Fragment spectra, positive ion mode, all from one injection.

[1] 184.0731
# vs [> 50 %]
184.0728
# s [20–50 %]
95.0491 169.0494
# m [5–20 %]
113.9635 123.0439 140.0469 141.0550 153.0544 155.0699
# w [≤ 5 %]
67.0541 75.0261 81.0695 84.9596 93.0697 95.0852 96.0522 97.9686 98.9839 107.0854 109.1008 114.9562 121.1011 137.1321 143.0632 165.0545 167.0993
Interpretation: Best ion formula, uncertain: C5H15NO4P+. The call may need more than this one scan. Confidence 0.69. RT 9.9 min.
Annotated peaks: 98.9839 H4O4P+ loss of C5H11N; 140.0469 C3H11NO3P+ loss of C2H4O; 184.0728 C5H15NO4P+ precursor

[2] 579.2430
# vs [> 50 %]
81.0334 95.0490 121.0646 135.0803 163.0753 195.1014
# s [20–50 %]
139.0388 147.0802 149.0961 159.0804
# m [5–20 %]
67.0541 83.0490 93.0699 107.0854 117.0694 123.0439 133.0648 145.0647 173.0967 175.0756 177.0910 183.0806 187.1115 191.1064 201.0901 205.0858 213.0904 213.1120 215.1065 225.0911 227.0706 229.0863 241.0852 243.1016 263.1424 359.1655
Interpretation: Best ion formula, uncertain: C29H39O12+. Confidence 0.80. RT 9.9 min.
Annotated peaks: 67.0541 C5H7+; 81.0334 C5H5O+; 83.0490 C5H7O+; 93.0699 C7H9+; 95.0490 C6H7O+; 107.0854 C8H11+; 117.0694 C9H9+; 121.0646 C8H9O+; 123.0439 C7H7O2+; 133.0648 C9H9O+; 135.0803 C9H11O+; 139.0388 C7H7O3+; 145.0647 C10H9O+; 147.0802 C10H11O+; 149.0961 C10H13O+; 159.0804 C11H11O+; 163.0753 C10H11O2+; 173.0967 C12H13O+; 175.0756 C11H11O2+; 177.0910 C11H13O2+; 183.0806 C13H11O+; 187.1115 C13H15O+; 191.1064 C12H15O2+; 195.1014 C11H15O3+; 201.0901 C13H13O2+; 205.0858 C12H13O3+; 213.0904 C14H13O2+; 213.1120 C11H17O4+; 215.1065 C14H15O2+; 225.0911 C15H13O2+; 227.0706 C14H11O3+; 229.0863 C14H13O3+; 241.0852 C15H13O3+; 243.1016 C15H15O3+; 263.1424 C19H19O+

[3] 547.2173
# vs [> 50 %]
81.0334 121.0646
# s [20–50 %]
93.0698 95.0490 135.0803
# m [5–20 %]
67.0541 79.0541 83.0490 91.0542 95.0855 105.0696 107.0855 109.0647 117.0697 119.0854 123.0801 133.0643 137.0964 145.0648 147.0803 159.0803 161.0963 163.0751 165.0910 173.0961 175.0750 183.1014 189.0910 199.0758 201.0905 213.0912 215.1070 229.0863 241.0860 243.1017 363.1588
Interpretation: Best ion formula, uncertain: C28H35O11+. Confidence 0.58. RT 9.9 min.
Annotated peaks: 67.0541 C5H7+; 79.0541 C6H7+; 81.0334 C5H5O+; 83.0490 C5H7O+; 91.0542 C7H7+; 93.0698 C7H9+; 95.0490 C6H7O+; 95.0855 C7H11+; 105.0696 C8H9+; 107.0855 C8H11+; 109.0647 C7H9O+; 117.0697 C9H9+; 119.0854 C9H11+; 121.0646 C8H9O+; 123.0801 C8H11O+; 133.0643 C9H9O+; 135.0803 C9H11O+; 137.0964 C9H13O+; 145.0648 C10H9O+; 147.0803 C10H11O+; 159.0803 C11H11O+; 161.0963 C11H13O+; 163.0751 C10H11O2+; 165.0910 C10H13O2+; 173.0961 C12H13O+; 175.0750 C11H11O2+; 183.1014 C10H15O3+; 189.0910 C12H13O2+; 199.0758 C13H11O2+; 201.0905 C13H13O2+; 213.0912 C14H13O2+; 215.1070 C14H15O2+; 229.0863 C14H13O3+; 241.0860 C15H13O3+; 243.1017 C15H15O3+; 363.1588 C23H23O4+

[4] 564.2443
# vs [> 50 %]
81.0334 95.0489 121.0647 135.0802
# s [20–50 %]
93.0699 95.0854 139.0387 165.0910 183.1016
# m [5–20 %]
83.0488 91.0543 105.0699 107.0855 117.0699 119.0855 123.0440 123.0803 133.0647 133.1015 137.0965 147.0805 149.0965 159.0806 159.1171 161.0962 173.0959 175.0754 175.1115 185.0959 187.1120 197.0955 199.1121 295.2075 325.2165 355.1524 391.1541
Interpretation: Candidate ion formulas, none certain: C28H38NO11+ (score 0.59, explains 100%). Top candidate: [M+NH4]+ of C28H34O11. If C28H38NO11+: main product ions: 355.1524 C21H23O5+, 325.2165 C22H29O2+, 199.1121 C14H15O+, 197.0955 C14H13O+, 187.1120 C13H15O+, 185.0959 C13H13O+, 183.1016 C10H15O3+, 175.1115 C12H15O+, 175.0754 C11H11O2+, 173.0959 C12H13O+, 165.0910 C10H13O2+, 161.0962 C11H13O+, 159.1171 C12H15+, 159.0806 C11H11O+, 149.0965 C10H13O+, 147.0805 C10H11O+, 139.0387 C7H7O3+, 137.0965 C9H13O+, 135.0802 C9H11O+, 133.1015 C10H13+, 133.0647 C9H9O+, 123.0803 C8H11O+, 123.0440 C7H7O2+, 121.0647 C8H9O+, 119.0855 C9H11+, 117.0699 C9H9+, 107.0855 C8H11+, 105.0699 C8H9+, 95.0854 C7H11+, 95.0489 C6H7O+, 93.0699 C7H9+, 91.0543 C7H7+, 83.0488 C5H7O+, 81.0334 C5H5O+. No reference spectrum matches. RT 9.9 min.

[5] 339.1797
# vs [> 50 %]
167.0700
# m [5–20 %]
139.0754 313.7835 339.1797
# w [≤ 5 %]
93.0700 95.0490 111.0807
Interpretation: Candidate ion formulas, none certain: C18H27O6+ (score 0.87, explains 90%). If C18H27O6+: fragment formulas: 167.0700 C9H11O3+, 139.0754 C8H11O2+, 111.0807 C7H11O+, 95.0490 C6H7O+, 93.0700 C7H9+. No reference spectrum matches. RT 9.9 min.

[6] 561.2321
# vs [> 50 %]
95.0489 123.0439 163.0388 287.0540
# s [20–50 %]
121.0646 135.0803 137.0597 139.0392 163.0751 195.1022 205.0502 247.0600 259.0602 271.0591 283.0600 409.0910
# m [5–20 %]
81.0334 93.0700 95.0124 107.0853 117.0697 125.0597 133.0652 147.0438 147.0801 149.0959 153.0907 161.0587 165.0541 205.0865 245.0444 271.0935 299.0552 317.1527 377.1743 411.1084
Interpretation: Ion C29H37O11+, likely [M+H]+ of C29H36O11; structure open. Confidence 0.78. RT 9.9 min.
Candidates for C29H36O11 [M+H]+, with the chance of each: 31% COC(=O)C(O)C1C(C)(C)C(OC(C)=O)C2(O)C(=O)C1(C)C1CCC3(C)C(c4ccoc4)OC(=O)CC3C13OC23; 69% not listed
Annotated peaks: 81.0334 C5H5O+; 93.0700 C7H9+; 95.0124 C5H3O2+; 95.0489 C6H7O+; 107.0853 C8H11+; 117.0697 C9H9+; 121.0646 C8H9O+; 123.0439 C7H7O2+; 125.0597 C7H9O2+; 133.0652 C9H9O+; 135.0803 C9H11O+; 137.0597 C8H9O2+; 139.0392 C7H7O3+; 147.0438 C9H7O2+; 147.0801 C10H11O+; 149.0959 C10H13O+; 153.0907 C9H13O2+; 161.0587 C10H9O2+; 163.0388 C9H7O3+; 163.0751 C10H11O2+; 165.0541 C9H9O3+; 195.1022 C11H15O3+; 205.0502 C11H9O4+; 205.0865 C12H13O3+; 245.0444 C13H9O5+; 247.0600 C13H11O5+; 259.0602 C14H11O5+; 271.0591 C15H11O5+; 283.0600 C16H11O5+; 287.0540 C15H11O6+; 299.0552 C16H11O6+; 317.1527 C22H21O2+; 377.1743 C24H25O4+

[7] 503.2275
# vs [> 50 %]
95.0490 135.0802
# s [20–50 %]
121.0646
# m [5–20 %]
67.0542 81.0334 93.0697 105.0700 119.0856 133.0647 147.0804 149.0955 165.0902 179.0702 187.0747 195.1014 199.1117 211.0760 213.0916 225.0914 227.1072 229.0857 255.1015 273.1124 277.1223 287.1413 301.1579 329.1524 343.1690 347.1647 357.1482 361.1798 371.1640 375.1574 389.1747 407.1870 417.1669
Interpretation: Fragments with one fitting formula: 119.0856 C9H11+, 105.0700 C8H9+, 93.0697 C7H9+, 67.0542 C5H7+. No formula scored well. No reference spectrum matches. RT 9.9 min.

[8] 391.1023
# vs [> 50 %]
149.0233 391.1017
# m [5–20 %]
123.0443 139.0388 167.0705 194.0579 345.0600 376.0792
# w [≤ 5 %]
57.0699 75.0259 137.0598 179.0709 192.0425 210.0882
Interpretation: Best ion formula, uncertain: C19H19O9+. Confidence 0.67. RT 9.9 min.
Candidates for C19H18O9 [M+H]+, with the chance of each: 17% CC1(O)CC(=O)C23OC2(CC(O)C2(O)C(=O)c4c(O)cccc4C(=O)C23O)C1; 83% not listed
Annotated peaks: 123.0443 C7H7O2+; 139.0388 C7H7O3+; 149.0233 C8H5O3+; 167.0705 C9H11O3+; 179.0709 C10H11O3+; 194.0579 C10H10O4+•; 345.0600 C17H13O8+ loss of C2H6O; 391.1017 C19H19O9+ precursor

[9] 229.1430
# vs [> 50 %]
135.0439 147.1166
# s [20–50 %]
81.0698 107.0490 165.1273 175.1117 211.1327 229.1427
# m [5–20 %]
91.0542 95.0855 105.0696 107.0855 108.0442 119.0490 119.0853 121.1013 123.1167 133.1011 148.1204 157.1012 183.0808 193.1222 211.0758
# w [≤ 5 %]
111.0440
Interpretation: Likely the lipid FA 12:2;O2 (C12H20O4, [M+H]+). Confidence 0.72. RT 9.9 min.
Annotated peaks: 81.0698 C6H9+; 91.0542 C7H7+; 95.0855 C7H11+; 105.0696 C8H9+; 107.0490 C7H7O+; 107.0855 C8H11+; 119.0490 C8H7O+; 119.0853 C9H11+; 121.1013 C9H13+; 123.1167 C9H15+; 133.1011 C10H13+ loss of C2H8O4; 147.1166 C11H15+ loss of CH6O4; 157.1012 C12H13+ loss of H8O4; 165.1273 C11H17O+ loss of CH2O2 + H2O; 175.1117 C12H15O+ loss of 3 H2O; 193.1222 C12H17O2+ loss of 2 H2O; 211.1327 C12H19O3+ loss of H2O; 229.1427 C12H21O4+ precursor

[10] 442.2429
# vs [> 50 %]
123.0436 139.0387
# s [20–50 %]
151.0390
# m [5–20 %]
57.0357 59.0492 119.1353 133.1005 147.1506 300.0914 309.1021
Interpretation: Best ion formula, uncertain: C22H36NO8+. Confidence 0.51. RT 9.9 min.
Annotated peaks: 59.0492 C3H7O+; 123.0436 C7H7O2+; 133.1005 C10H13+; 139.0387 C7H7O3+; 151.0390 C8H7O3+

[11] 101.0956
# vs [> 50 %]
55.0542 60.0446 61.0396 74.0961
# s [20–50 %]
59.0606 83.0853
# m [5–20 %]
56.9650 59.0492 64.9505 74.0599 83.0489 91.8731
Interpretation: Best ion formula, uncertain: C6H13O+. Much of the strong signal is not assigned to this ion. RT 10.0 min.

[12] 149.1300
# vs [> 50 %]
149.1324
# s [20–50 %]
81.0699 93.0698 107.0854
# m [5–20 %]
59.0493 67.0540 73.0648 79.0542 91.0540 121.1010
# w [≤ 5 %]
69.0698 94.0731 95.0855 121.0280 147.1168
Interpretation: Fragments with one fitting formula: 73.0648 C4H9O+, 69.0698 C5H9+, 59.0493 C3H7O+. No formula scored well. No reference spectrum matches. RT 10.0 min.

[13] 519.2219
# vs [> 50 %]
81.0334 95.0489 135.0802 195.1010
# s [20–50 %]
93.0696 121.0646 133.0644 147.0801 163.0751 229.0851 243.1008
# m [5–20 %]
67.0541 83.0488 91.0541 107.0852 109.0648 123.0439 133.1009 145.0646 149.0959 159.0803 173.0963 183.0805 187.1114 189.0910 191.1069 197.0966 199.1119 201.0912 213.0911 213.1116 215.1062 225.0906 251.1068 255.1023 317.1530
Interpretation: Best ion formula, uncertain: C27H35O10+. Confidence 0.76. RT 10.0 min.
Annotated peaks: 67.0541 C5H7+; 81.0334 C5H5O+; 83.0488 C5H7O+; 91.0541 C7H7+; 93.0696 C7H9+; 95.0489 C6H7O+; 107.0852 C8H11+; 109.0648 C7H9O+; 121.0646 C8H9O+; 123.0439 C7H7O2+; 133.0644 C9H9O+; 133.1009 C10H13+; 135.0802 C9H11O+; 145.0646 C10H9O+; 147.0801 C10H11O+; 149.0959 C10H13O+; 159.0803 C11H11O+; 163.0751 C10H11O2+; 173.0963 C12H13O+; 183.0805 C13H11O+; 187.1114 C13H15O+; 189.0910 C12H13O2+; 191.1069 C12H15O2+; 195.1010 C11H15O3+; 197.0966 C14H13O+; 199.1119 C14H15O+; 201.0912 C13H13O2+; 213.0911 C14H13O2+; 213.1116 C11H17O4+; 215.1062 C14H15O2+; 225.0906 C15H13O2+; 229.0851 C14H13O3+; 243.1008 C15H15O3+; 251.1068 C17H15O2+; 255.1023 C16H15O3+

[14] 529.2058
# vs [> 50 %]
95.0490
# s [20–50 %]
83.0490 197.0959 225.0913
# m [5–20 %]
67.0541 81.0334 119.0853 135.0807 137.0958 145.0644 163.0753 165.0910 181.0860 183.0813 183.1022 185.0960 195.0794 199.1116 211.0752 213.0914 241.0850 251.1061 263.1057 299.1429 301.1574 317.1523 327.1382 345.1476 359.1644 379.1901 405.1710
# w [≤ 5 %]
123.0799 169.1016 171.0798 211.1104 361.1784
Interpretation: Best ion formula, uncertain: C28H33O10+. Confidence 0.60. RT 10.0 min.
Annotated peaks: 67.0541 C5H7+; 81.0334 C5H5O+; 83.0490 C5H7O+; 95.0490 C6H7O+; 119.0853 C9H11+; 123.0799 C8H11O+; 135.0807 C9H11O+; 137.0958 C9H13O+; 145.0644 C10H9O+; 163.0753 C10H11O2+; 165.0910 C10H13O2+; 169.1016 C13H13+; 171.0798 C12H11O+; 181.0860 C10H13O3+; 183.1022 C10H15O3+; 185.0960 C13H13O+; 195.0794 C14H11O+; 197.0959 C14H13O+; 199.1116 C14H15O+; 211.0752 C14H11O2+; 211.1104 C15H15O+; 213.0914 C14H13O2+; 225.0913 C15H13O2+; 241.0850 C15H13O3+; 251.1061 C17H15O2+; 263.1057 C18H15O2+; 299.1429 C22H19O+; 301.1574 C22H21O+; 317.1523 C22H21O2+; 345.1476 C23H21O3+; 359.1644 C24H23O3+; 361.1784 C24H25O3+; 379.1901 C24H27O4+; 405.1710 C25H25O5+

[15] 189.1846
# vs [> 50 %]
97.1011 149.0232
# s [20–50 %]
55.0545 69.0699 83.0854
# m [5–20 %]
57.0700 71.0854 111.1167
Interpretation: Ion C11H25O2+, likely [M+H]+ of C11H24O2; structure open. Class: Fatty Acyls. Confidence 0.96. RT 10.0 min.
Annotated peaks: 55.0545 C4H7+; 57.0700 C4H9+; 69.0699 C5H9+; 71.0854 C5H11+; 83.0854 C6H11+; 97.1011 C7H13+ loss of C4H12O2; 111.1167 C8H15+ loss of C3H10O2

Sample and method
Listed for the study as a whole: Bacteria, Fungi
MS platform: Q Exactive Plus
This injection: method: reverse phase LC-MS/MS, Q Exactive Plus; extract: 50% methanol soak; material: wood shavings extract
Dataset: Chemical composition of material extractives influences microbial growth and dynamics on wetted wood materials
